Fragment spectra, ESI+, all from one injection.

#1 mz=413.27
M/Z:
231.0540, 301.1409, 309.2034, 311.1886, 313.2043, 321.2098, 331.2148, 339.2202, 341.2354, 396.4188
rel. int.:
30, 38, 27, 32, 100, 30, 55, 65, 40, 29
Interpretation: No formula scored well. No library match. It comes off at 1797 s.

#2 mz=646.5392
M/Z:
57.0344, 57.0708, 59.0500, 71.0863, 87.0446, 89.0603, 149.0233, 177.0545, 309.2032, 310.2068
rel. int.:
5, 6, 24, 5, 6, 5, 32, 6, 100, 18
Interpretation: By mass alone: 87.0446 C4H7O2+, 71.0863 C5H11+, 59.0500 C3H7O+. No formula scored well. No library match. It comes off at 1811 s.

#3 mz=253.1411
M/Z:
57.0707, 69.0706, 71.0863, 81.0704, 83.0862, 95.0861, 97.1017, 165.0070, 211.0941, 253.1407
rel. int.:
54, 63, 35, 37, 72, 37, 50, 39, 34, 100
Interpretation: By mass alone: 97.1017 C7H13+, 95.0861 C7H11+, 83.0862 C6H11+, 81.0704 C6H9+, 71.0863 C5H11+, 69.0706 C5H9+, 57.0707 C4H9+. No formula scored well. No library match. It comes off at 1810 s.

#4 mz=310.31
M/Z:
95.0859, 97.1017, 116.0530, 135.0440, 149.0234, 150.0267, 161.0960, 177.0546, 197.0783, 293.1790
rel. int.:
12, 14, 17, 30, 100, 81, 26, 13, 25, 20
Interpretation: By mass alone: 97.1017 C7H13+, 95.0859 C7H11+. No formula scored well. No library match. It comes off at 1807 s.

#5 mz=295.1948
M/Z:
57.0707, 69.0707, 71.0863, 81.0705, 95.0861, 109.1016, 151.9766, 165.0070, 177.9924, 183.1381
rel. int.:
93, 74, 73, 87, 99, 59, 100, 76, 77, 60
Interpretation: By mass alone: 109.1016 C8H13+, 95.0861 C7H11+, 81.0705 C6H9+, 71.0863 C5H11+, 69.0707 C5H9+, 57.0707 C4H9+. No formula scored well. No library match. It comes off at 1796 s.

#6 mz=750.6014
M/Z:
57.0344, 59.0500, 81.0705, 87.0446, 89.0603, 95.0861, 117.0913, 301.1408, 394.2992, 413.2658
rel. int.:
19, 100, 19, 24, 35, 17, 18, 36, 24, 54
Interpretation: By mass alone: 117.0913 C6H13O2+, 95.0861 C7H11+, 89.0603 C4H9O2+, 87.0446 C4H7O2+, 81.0705 C6H9+, 59.0500 C3H7O+. Possible markers: 89.0603 (polyethylene glycol unit). No formula scored well. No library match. It comes off at 1798 s.

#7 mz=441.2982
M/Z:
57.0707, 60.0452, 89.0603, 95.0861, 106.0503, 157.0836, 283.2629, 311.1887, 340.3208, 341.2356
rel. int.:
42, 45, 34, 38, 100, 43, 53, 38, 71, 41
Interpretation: By mass alone: 106.0503 C3H8NO3+, 95.0861 C7H11+, 89.0603 C4H9O2+, 60.0452 C2H6NO+, 57.0707 C4H9+. Possible markers: 89.0603 (polyethylene glycol unit). No formula scored well. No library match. It comes off at 1807 s.

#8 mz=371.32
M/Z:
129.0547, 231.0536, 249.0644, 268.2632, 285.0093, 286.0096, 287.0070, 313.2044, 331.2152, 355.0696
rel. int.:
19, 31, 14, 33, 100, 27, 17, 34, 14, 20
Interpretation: By mass alone: 129.0547 C6H9O3+. No formula scored well. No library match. It comes off at 1807 s.

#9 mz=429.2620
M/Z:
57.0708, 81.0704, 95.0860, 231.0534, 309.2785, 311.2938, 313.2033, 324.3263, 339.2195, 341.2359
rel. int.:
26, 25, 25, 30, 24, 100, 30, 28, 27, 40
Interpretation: By mass alone: 95.0860 C7H11+, 81.0704 C6H9+. No formula scored well. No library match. It comes off at 1802 s.

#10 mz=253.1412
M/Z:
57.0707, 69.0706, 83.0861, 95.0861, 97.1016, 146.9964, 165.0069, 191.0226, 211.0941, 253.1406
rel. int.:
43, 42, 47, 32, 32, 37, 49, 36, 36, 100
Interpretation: By mass alone: 97.1016 C7H13+, 95.0861 C7H11+, 83.0861 C6H11+, 69.0706 C5H9+, 57.0707 C4H9+. No formula scored well. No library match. It comes off at 1799 s.

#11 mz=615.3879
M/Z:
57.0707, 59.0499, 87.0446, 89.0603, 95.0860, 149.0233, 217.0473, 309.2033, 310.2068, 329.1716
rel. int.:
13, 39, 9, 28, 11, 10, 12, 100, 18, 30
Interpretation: By mass alone: 95.0860 C7H11+, 89.0603 C4H9O2+, 87.0446 C4H7O2+, 59.0499 C3H7O+, 57.0707 C4H9+. Possible markers: 89.0603 (polyethylene glycol unit). No formula scored well. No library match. It comes off at 1795 s.

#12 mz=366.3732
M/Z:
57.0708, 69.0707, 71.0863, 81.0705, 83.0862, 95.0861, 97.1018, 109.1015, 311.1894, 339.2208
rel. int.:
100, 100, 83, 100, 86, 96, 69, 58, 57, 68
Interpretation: By mass alone: 109.1015 C8H13+, 97.1018 C7H13+, 95.0861 C7H11+, 83.0862 C6H11+, 81.0705 C6H9+, 71.0863 C5H11+, 69.0707 C5H9+. No formula scored well. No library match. It comes off at 1796 s.

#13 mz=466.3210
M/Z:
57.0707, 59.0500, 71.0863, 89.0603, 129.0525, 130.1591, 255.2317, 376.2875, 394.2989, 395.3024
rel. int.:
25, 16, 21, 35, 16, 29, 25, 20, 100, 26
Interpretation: By mass alone: 130.1591 C8H20N+, 89.0603 C4H9O2+, 71.0863 C5H11+, 59.0500 C3H7O+, 57.0707 C4H9+. Possible markers: 89.0603 (polyethylene glycol unit). No formula scored well. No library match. It comes off at 1811 s.

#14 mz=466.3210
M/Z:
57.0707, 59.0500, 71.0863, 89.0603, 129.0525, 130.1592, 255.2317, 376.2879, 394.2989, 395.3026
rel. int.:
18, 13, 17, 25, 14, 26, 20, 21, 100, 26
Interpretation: By mass alone: 130.1592 C8H20N+, 89.0603 C4H9O2+, 71.0863 C5H11+, 59.0500 C3H7O+. Possible markers: 89.0603 (polyethylene glycol unit). No formula scored well. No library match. It comes off at 1799 s.

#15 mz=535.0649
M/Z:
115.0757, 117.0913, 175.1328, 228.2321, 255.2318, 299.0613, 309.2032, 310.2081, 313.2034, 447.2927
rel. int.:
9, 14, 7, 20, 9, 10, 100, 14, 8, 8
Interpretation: By mass alone: 117.0913 C6H13O2+, 115.0757 C6H11O2+. No formula scored well. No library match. It comes off at 1798 s.

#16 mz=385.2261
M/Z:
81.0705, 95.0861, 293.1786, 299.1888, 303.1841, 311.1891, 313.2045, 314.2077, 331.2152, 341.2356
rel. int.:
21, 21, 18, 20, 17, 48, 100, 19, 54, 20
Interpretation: By mass alone: 95.0861 C7H11+, 81.0705 C6H9+. No formula scored well. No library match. It comes off at 1796 s.

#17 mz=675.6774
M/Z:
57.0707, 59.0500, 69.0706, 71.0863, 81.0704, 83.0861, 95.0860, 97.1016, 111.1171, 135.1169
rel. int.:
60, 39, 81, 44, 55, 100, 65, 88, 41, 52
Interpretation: By mass alone: 135.1169 C10H15+, 111.1171 C8H15+, 97.1016 C7H13+, 95.0860 C7H11+, 83.0861 C6H11+, 81.0704 C6H9+, 71.0863 C5H11+, 69.0706 C5H9+, 59.0500 C3H7O+, 57.0707 C4H9+. No formula scored well. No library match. It comes off at 1799 s.

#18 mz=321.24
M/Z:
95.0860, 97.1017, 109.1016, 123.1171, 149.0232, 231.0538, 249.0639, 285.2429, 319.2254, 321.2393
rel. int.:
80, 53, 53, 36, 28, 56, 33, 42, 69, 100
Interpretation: By mass alone: 123.1171 C9H15+, 109.1016 C8H13+, 97.1017 C7H13+, 95.0860 C7H11+. No formula scored well. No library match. It comes off at 1807 s.

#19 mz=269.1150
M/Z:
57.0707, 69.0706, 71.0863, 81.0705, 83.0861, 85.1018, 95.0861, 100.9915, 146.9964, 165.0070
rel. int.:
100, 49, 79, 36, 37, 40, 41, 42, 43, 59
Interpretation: By mass alone: 95.0861 C7H11+, 85.1018 C6H13+, 83.0861 C6H11+, 81.0705 C6H9+, 71.0863 C5H11+, 69.0706 C5H9+, 57.0707 C4H9+. No formula scored well. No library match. It comes off at 1812 s.

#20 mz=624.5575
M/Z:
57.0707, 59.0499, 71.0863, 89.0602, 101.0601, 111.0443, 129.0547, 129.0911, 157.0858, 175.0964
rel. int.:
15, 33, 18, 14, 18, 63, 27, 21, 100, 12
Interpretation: By mass alone: 129.0547 C6H9O3+, 111.0443 C6H7O2+, 101.0601 C5H9O2+, 89.0602 C4H9O2+, 71.0863 C5H11+, 59.0499 C3H7O+, 57.0707 C4H9+. No formula scored well. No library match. It comes off at 1804 s.

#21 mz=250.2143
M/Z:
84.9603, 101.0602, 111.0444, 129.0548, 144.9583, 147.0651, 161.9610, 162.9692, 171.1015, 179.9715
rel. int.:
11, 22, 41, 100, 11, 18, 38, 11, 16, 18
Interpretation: No formula scored well. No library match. It comes off at 1812 s.

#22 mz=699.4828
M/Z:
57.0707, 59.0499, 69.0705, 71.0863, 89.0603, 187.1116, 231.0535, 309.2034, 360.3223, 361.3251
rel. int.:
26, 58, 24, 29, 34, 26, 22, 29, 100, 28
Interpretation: By mass alone: 89.0603 C4H9O2+, 71.0863 C5H11+, 69.0705 C5H9+, 59.0499 C3H7O+, 57.0707 C4H9+. Possible markers: 89.0603 (polyethylene glycol unit). No formula scored well. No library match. It comes off at 1804 s.

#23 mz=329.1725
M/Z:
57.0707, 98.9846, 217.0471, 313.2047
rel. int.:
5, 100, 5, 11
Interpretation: No formula scored well. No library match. It comes off at 1808 s.

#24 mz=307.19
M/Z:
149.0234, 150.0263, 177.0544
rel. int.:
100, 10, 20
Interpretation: No formula scored well. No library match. It comes off at 1801 s.

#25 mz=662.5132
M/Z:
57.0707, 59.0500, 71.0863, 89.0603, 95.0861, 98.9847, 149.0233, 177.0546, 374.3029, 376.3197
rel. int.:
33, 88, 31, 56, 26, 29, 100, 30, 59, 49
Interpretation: By mass alone: 95.0861 C7H11+, 89.0603 C4H9O2+, 71.0863 C5H11+, 59.0500 C3H7O+. Possible markers: 89.0603 (polyethylene glycol unit). No formula scored well. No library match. It comes off at 1796 s.

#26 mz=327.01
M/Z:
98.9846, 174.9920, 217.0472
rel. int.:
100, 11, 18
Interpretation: No formula scored well. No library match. It comes off at 1795 s.

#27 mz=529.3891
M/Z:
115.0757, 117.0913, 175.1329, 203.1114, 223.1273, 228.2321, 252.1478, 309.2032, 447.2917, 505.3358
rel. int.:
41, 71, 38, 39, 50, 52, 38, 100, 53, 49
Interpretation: By mass alone: 117.0913 C6H13O2+, 115.0757 C6H11O2+. No formula scored well. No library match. It comes off at 1797 s.

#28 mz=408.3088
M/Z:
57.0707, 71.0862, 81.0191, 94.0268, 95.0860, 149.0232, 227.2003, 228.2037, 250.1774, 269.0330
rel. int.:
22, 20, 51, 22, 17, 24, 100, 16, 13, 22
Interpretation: By mass alone: 95.0860 C7H11+, 71.0862 C5H11+, 57.0707 C4H9+. No formula scored well. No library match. It comes off at 1811 s.

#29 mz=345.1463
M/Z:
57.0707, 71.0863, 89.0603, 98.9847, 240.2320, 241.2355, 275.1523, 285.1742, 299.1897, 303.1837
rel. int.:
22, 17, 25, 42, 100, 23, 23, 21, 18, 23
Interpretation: By mass alone: 89.0603 C4H9O2+, 71.0863 C5H11+. Possible markers: 89.0603 (polyethylene glycol unit). No formula scored well. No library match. It comes off at 1798 s.

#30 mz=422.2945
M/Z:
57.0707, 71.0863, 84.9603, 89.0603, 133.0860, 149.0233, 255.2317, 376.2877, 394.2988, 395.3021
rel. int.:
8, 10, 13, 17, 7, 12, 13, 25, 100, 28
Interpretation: By mass alone: 89.0603 C4H9O2+, 71.0863 C5H11+, 57.0707 C4H9+. Possible markers: 89.0603 (polyethylene glycol unit). No formula scored well. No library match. It comes off at 1794 s.

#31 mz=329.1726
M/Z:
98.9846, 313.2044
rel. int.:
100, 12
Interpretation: No formula scored well. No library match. It comes off at 1797 s.

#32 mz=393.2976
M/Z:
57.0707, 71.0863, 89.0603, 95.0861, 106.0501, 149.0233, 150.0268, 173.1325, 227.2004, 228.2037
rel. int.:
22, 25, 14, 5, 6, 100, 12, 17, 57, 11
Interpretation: By mass alone: 173.1325 C13H17+, 106.0501 C3H8NO3+, 89.0603 C4H9O2+, 71.0863 C5H11+, 57.0707 C4H9+. No formula scored well. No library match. It comes off at 1798 s.

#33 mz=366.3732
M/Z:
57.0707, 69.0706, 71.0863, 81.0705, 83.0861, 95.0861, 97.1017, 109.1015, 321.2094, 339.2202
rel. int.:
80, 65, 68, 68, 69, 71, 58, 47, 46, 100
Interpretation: By mass alone: 109.1015 C8H13+, 97.1017 C7H13+, 95.0861 C7H11+, 83.0861 C6H11+, 81.0705 C6H9+, 71.0863 C5H11+, 69.0706 C5H9+, 57.0707 C4H9+. No formula scored well. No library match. It comes off at 1807 s.

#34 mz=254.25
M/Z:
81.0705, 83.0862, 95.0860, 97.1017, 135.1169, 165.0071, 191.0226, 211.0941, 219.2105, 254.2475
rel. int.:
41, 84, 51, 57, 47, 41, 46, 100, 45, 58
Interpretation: By mass alone: 97.1017 C7H13+, 95.0860 C7H11+, 83.0862 C6H11+, 81.0705 C6H9+. No formula scored well. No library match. It comes off at 1810 s.

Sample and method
Organism: Theonella swinhoei
Mass spectrometer: Q Exactive
Preparation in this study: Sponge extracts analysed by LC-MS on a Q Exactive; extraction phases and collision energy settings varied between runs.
Study: Theonella swinhoei (white chemotype)
MassIVE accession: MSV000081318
